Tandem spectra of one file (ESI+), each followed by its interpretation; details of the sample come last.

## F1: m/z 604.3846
{87.044, 6}(C4H7O2+) {121.066, 7}(C8H9O+) {163.075, 18}(C10H11O2+) {164.079, 3} {177.128, 100}(C12H17O+) {178.130, 13} {207.102, 58}(C12H15O3+) {208.104, 10}
{217.122, 10}(C14H17O2+) {219.139, 19}(C14H19O2+) {263.165, 60}(C16H23O3+) {264.169, 12} {475.231, 4}
Annotation: Likely Cc1cc(CCC(=O)OCCOCCOCCOC(=O)CCc2cc(C)c(O)c(C(C)(C)C)c2)cc(C(C)(C)C)c1O (C34H50O8, [M+NH4]+). Class: Benzene and substituted derivatives. Estimated probability 0.85. Retention 449 s.
Possible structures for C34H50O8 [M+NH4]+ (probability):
0.85 Cc1cc(CCC(=O)OCCOCCOCCOC(=O)CCc2cc(C)c(O)c(C(C)(C)C)c2)cc(C(C)(C)C)c1O
0.15 something else

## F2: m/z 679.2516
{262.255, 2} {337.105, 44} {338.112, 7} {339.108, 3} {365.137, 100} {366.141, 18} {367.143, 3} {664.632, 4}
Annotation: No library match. Ranked ion formulas (unconfirmed): C40H39O10+, score 0.14. Retention 527 s.

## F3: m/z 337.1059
{69.071, 13}(C5H9+) {81.069, 5} {83.085, 10}(C6H11+) {93.069, 5} {97.065, 8}(C6H9O+) {97.100, 8}(C7H13+) {100.076, 4} {109.101, 6}
{111.074, 4} {111.118, 5} {114.090, 7} {121.102, 5}(C9H13+) {135.115, 5} {149.133, 9} {296.326, 5} {321.309, 5}
{337.106, 100}(precursor)
Annotation: Ion formula probably C18H18NaO5+. A better scan would help confirm this. Estimated probability 0.69. Retention 576 s.

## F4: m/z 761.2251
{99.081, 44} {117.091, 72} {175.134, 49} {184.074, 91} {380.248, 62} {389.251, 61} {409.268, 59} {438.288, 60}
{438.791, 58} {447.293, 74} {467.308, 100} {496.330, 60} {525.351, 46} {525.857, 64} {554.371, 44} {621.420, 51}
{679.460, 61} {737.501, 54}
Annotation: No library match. No formula scored well. Retention 614 s.

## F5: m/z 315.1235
{105.034, 35}(C7H5O+) {149.061, 100}(C9H9O2+ (C9H10O3 lost)) {150.063, 10} {313.233, 4}
Annotation: Likely Diethylene glycol dibenzoate, O=C(OCCOCCOC(=O)c1ccccc1)c1ccccc1 or a close isomer (C18H18O5, [M+H]+). Estimated probability 0.89. Retention 503 s.
Possible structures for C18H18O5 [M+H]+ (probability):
0.42 Diethylene glycol dibenzoate, O=C(OCCOCCOC(=O)c1ccccc1)c1ccccc1
0.58 something else

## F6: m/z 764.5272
{117.091, 11}(C6H13O2+) {175.139, 6} {184.074, 70}(C5H15NO4P+) {185.078, 12} {409.264, 12} {438.288, 13} {447.291, 6}(C23H44O6P+) {467.302, 7}
{467.817, 5} {496.330, 11} {496.831, 7} {525.354, 5} {563.376, 6}(C29H56O8P+) {621.422, 6} {679.468, 5}(C39H68O7P+ (C4H7NO lost)) {737.504, 9}
{761.579, 10} {764.528, 100}(precursor)
Annotation: Ion formula probably C43H75NO8P+. Estimated probability 0.75. Retention 590 s.

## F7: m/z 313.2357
{105.034, 40}(C7H5O+) {149.060, 100}(C9H9O2+ (C9H24O2 lost)) {150.063, 5} {187.115, 2} {215.026, 2} {313.235, 41}(precursor)
Annotation: Ion formula probably C18H33O4+. The call may need more than this one scan. Estimated probability 0.52. Retention 380 s.

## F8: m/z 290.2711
{74.060, 3} {88.076, 16}(C4H10NO+) {105.033, 2} {118.087, 10}(C5H12NO2+ (C11H24O lost)) {242.249, 100}(C15H32NO+ (CH4O2 lost)) {243.252, 16} {244.255, 3} {272.258, 6}(C16H34NO2+ (H2O lost))
{290.270, 52}(precursor)
Annotation: Ion formula probably C16H36NO3+. Estimated probability 0.50. Retention 323 s.
Possible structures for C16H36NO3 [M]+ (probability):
0.43 dodecyl-hydroxy-bis(2-hydroxyethyl)azanium, CCCCCCCCCCCC[N+](O)(CCO)CCO
0.57 something else

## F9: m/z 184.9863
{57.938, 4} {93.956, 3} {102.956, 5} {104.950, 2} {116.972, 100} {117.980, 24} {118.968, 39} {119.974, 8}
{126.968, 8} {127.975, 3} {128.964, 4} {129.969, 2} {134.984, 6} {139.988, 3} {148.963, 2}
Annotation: Reads as inorganic or metal-containing ion. Estimated probability 0.80. Retention 622 s.

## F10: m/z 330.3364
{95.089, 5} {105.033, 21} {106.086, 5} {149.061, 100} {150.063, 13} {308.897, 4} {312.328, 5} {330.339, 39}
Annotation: C20H44NO2+; most likely C20H40O2 as [M+NH4]+. No structure assigned. Retention 410 s.

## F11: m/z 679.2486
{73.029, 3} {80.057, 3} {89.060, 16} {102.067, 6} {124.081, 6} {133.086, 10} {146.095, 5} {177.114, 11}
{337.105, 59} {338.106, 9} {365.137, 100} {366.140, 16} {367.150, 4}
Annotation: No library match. Ranked ion formulas (unconfirmed): C29H43O18+, score 0.18. By mass alone: 89.060 C4H9O2+. Retention 326 s.

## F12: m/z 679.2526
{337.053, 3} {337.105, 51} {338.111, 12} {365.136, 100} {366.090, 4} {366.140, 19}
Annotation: Ion formula probably C38H40NaO10+. Another ion of the same compound would help confirm this. Estimated probability 0.72. Retention 389 s.

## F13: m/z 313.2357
{105.034, 35}(C7H5O+) {149.060, 100}(C9H9O2+ (C9H24O2 lost)) {150.063, 5} {215.026, 3} {313.236, 12}(precursor)
Annotation: Ion formula probably C18H33O4+. The call may need more than this one scan. Estimated probability 0.52. Retention 375 s.

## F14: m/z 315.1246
{105.034, 28}(C7H5O+) {149.060, 100}(C9H9O2+ (C9H10O3 lost)) {150.061, 11} {312.367, 6} {313.234, 5} {313.330, 8} {313.365, 9}
Annotation: Likely Diethylene glycol dibenzoate, O=C(OCCOCCOC(=O)c1ccccc1)c1ccccc1 or a close isomer (C18H18O5, [M+H]+). Estimated probability 0.88. Retention 539 s.
Possible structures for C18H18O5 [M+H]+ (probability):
0.44 Diethylene glycol dibenzoate, O=C(OCCOCCOC(=O)c1ccccc1)c1ccccc1
0.56 something else

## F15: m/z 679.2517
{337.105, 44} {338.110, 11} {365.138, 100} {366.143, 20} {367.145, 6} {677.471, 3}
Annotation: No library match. Ranked ion formulas (unconfirmed): C40H39O10+, score 0.16. Retention 593 s.

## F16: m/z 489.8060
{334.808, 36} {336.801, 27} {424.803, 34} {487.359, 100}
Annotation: Reads as inorganic or metal-containing ion. A better scan would help confirm this. Estimated probability 0.78. Retention 607 s.

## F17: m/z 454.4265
{85.102, 6}(C6H13+) {93.071, 4}(C7H9+) {121.100, 5}(C9H13+) {138.128, 49}(C9H16N+) {139.114, 4} {139.130, 5} {166.124, 20}(C10H16NO+) {171.012, 4}
{184.134, 68}(C10H18NO2+) {185.137, 8} {268.301, 17}(C18H38N+ (C10H18O3 lost)) {269.306, 7} {270.316, 100}(C18H40N+ (C10H16O3 lost)) {271.318, 8} {408.422, 23}(C27H54NO+ (CH2O2 lost)) {409.426, 12}
{436.416, 29}(C28H54NO2+ (H2O lost)) {437.419, 11}
Annotation: Tentatively 10-(octadecylamino)-10-oxodecanoic acid, CCCCCCCCCCCCCCCCCCNC(=O)CCCCCCCCC(=O)O or a related isomer (C28H55NO3, [M+H]+). Class: Fatty Acyls. Estimated probability 0.68. Retention 552 s.
Possible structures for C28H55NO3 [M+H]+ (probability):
0.68 10-(octadecylamino)-10-oxodecanoic acid, CCCCCCCCCCCCCCCCCCNC(=O)CCCCCCCCC(=O)O
0.32 something else

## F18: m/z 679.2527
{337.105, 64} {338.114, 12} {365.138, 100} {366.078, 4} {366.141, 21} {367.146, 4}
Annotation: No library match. Ranked ion formulas (unconfirmed): C40H39O10+, score 0.14. Retention 431 s.

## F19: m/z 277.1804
{91.056, 3} {147.045, 100}(C9H7O2+ (C8H18O lost)) {148.050, 8} {165.055, 15}(C9H9O3+ (C8H16 lost)) {203.109, 12}(C13H15O2+ (C4H10O lost)) {219.058, 5}
Annotation: C17H25O3+; most likely C17H24O3 as [M+H]+. No structure assigned. Class: Cinnamic acids and derivatives. A better scan would help confirm this. Estimated probability 0.93. Retention 375 s.
Possible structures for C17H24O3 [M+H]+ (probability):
0.43 3,5-Di-tert-butyl-4-hydroxycinnamic acid, (E)-, CC(C)(C)c1cc(C=CC(=O)O)cc(C(C)(C)C)c1O
0.05 butyl 3-(4-butoxyphenyl)prop-2-enoate, CCCCOC(=O)C=Cc1ccc(OCCCC)cc1
0.52 something else

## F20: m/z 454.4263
{85.101, 6}(C6H13+) {121.101, 9}(C9H13+) {138.128, 56}(C9H16N+) {139.114, 5}(C9H15O+) {139.131, 7} {166.124, 26}(C10H16NO+) {167.127, 3} {184.134, 73}(C10H18NO2+)
{185.139, 7} {268.300, 15}(C18H38N+ (C10H18O3 lost)) {270.317, 100}(C18H40N+ (C10H16O3 lost)) {271.319, 19} {352.360, 3} {408.420, 37}(C27H54NO+ (CH2O2 lost)) {409.423, 7} {436.417, 23}(C28H54NO2+ (H2O lost))
{437.423, 4} {452.524, 3}
Annotation: Tentatively 10-(octadecylamino)-10-oxodecanoic acid, CCCCCCCCCCCCCCCCCCNC(=O)CCCCCCCCC(=O)O or a related isomer (C28H55NO3, [M+H]+). Class: Fatty Acyls. A better scan would help confirm this. Estimated probability 0.63. Retention 555 s.
Possible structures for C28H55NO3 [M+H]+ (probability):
0.63 10-(octadecylamino)-10-oxodecanoic acid, CCCCCCCCCCCCCCCCCCNC(=O)CCCCCCCCC(=O)O
0.37 something else

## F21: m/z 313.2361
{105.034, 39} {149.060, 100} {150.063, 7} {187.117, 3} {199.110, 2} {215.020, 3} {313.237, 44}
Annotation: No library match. Ranked ion formulas (unconfirmed): C18H33O4+, score 0.30. Retention 379 s.

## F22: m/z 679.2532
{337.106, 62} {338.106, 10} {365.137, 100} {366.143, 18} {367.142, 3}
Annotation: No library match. Ranked ion formulas (unconfirmed): C40H39O10+, score 0.14. Retention 497 s.

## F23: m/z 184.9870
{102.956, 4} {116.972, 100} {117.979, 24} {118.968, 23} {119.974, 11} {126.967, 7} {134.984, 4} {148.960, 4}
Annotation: Reads as inorganic or metal-containing ion. Estimated probability 0.80. Retention 581 s.

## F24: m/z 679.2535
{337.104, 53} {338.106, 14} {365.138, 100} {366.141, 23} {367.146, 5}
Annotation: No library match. Ranked ion formulas (unconfirmed): C40H39O10+, score 0.14. Retention 559 s.

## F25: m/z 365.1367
{105.035, 4}(C7H5O+) {163.075, 6}(C10H11O2+) {243.100, 4} {365.137, 100}(precursor)
Annotation: [M+Na]+ of C20H22O5; best candidate, uncertain: Di(propylene glycol) dibenzoate, CC(COCC(C)OC(=O)c1ccccc1)OC(=O)c1ccccc1. Estimated probability 0.51. Retention 582 s.
Possible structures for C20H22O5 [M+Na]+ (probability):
0.51 Di(propylene glycol) dibenzoate, CC(COCC(C)OC(=O)c1ccccc1)OC(=O)c1ccccc1
0.49 something else

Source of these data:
MS platform: maXis
Study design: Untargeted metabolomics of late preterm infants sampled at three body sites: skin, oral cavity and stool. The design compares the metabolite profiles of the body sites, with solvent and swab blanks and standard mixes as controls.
Run type: blank
Method: C18 RP-UPLC maXis Impact positive mode
Repository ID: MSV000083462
